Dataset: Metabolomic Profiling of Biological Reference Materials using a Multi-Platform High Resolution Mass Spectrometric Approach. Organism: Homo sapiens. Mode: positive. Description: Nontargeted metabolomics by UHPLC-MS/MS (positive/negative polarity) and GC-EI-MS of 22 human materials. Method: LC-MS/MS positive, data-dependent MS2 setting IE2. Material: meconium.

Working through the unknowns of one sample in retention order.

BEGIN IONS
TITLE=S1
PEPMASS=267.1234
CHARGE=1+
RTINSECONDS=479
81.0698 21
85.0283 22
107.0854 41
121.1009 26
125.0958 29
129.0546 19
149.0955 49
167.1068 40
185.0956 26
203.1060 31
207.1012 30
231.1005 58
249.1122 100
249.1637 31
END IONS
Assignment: Precursor loses H2O to 249.1122. Fragments with one fitting formula: 167.1068 C10H15O2+, 149.0955 C10H13O+, 129.0546 C6H9O3+, 125.0958 C8H13O+, 121.1009 C9H13+, 107.0854 C8H11+, 85.0283 C4H5O2+, 81.0698 C6H9+.

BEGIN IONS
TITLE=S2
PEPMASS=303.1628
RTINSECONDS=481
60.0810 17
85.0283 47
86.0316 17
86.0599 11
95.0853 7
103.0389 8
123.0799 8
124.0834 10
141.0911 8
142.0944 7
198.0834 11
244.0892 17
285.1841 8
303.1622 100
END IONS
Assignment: A weak lead: CAR 7:2;O2, C14H23NO6, [M+H]+. What was isolated is the M+1 isotope of that ion. Estimated probability 0.67.

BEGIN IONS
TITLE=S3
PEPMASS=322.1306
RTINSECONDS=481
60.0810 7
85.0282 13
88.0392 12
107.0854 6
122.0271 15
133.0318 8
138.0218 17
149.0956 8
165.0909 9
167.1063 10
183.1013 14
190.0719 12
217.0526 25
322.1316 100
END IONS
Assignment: Tentative composition C13H24NO6S+. The call may need more than this one scan. Estimated probability 0.68.
Fragment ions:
  322.1316 C13H24NO6S+ (precursor)
  217.0526 C9H13O4S+
  183.1013 C10H15O3+
  167.1063 C10H15O2+
  165.0909 C10H13O2+
  149.0956 C10H13O+
  138.0218 C3H8NO3S+
  133.0318 C5H9O2S+
  122.0271 C3H8NO2S+
  107.0854 C8H11+
  88.0392 C3H6NO2+
  85.0282 C4H5O2+
  60.0810 C3H10N+

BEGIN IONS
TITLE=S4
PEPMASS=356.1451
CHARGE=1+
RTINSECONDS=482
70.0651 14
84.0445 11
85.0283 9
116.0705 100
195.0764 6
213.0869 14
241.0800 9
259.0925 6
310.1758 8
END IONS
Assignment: Ion C15H22N3O7+, likely [M+H]+ of C15H21N3O7; structure open. Estimated probability 0.70.
Fragment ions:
  259.0925 C10H15N2O6+
  213.0869 C9H13N2O4+
  195.0764 C9H11N2O3+
  116.0705 C5H10NO2+
  85.0283 C4H5O2+
  84.0445 C4H6NO+
  70.0651 C4H8N+
Chance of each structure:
  Glu-Glu-Pro, NC(CCC(=O)O)C(=O)NC(CCC(=O)O)C(=O)N1CCCC1C(=O)O as [M+H-H2O]+ 18%
  O=C(O)CCC(NC(=O)C1CCC(=O)N1)C(=O)N1CCCC1C(=O)O as [M+H]+ (in silico) 13%
  not listed 69%

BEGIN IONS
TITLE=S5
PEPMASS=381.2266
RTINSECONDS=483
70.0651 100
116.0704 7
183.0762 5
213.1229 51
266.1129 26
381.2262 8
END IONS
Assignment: Fragments with one fitting formula: 116.0704 C5H10NO2+, 70.0651 C4H8N+.

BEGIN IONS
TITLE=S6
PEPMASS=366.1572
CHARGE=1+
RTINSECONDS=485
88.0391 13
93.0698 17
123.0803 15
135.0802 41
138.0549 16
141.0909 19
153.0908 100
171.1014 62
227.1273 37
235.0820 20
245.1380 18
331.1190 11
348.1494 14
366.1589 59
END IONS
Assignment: Ion C15H28NO7S+, likely [M+H]+ of C15H27NO7S; structure open. Likely class: Carboxylic acids and derivatives. Estimated probability 0.86.
Fragment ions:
  366.1589 C15H28NO7S+ (precursor)
  245.1380 C12H21O5+
  227.1273 C12H19O4+
  171.1014 C9H15O3+
  153.0908 C9H13O2+
  141.0909 C8H13O2+
  138.0549 C7H8NO2+
  135.0802 C9H11O+
  123.0803 C8H11O+
  93.0698 C7H9+
  88.0391 C3H6NO2+

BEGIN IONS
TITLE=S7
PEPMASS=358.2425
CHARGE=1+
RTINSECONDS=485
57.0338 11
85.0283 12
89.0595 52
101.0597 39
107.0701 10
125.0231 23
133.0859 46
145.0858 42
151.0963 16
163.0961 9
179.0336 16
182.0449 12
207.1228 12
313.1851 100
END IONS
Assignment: Ion C15H36NO8+, likely [M+NH4]+ of C15H32O8; structure open. Estimated probability 0.80.
Fragment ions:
  313.1851 C13H29O8+
  163.0961 C7H15O4+
  151.0963 C6H15O4+
  145.0858 C7H13O3+
  133.0859 C6H13O3+
  125.0231 C6H5O3+
  107.0701 C4H11O3+
  101.0597 C5H9O2+
  89.0595 C4H9O2+
  85.0283 C4H5O2+
  57.0338 C3H5O+

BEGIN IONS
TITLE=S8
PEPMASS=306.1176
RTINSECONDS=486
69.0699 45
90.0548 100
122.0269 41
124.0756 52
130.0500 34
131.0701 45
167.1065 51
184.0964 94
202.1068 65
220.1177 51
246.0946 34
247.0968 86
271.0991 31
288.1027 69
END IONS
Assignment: Ion C12H20NO8+, likely [M+H]+ of C12H19NO8; structure open. Estimated probability 0.70.
Fragment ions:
  220.1177 C9H18NO5+
  202.1068 C9H16NO4+
  184.0964 C9H14NO3+
  167.1065 C10H15O2+
  131.0701 C6H11O3+
  130.0500 C5H8NO3+
  124.0756 C7H10NO+
  90.0548 C3H8NO2+
  69.0699 C5H9+
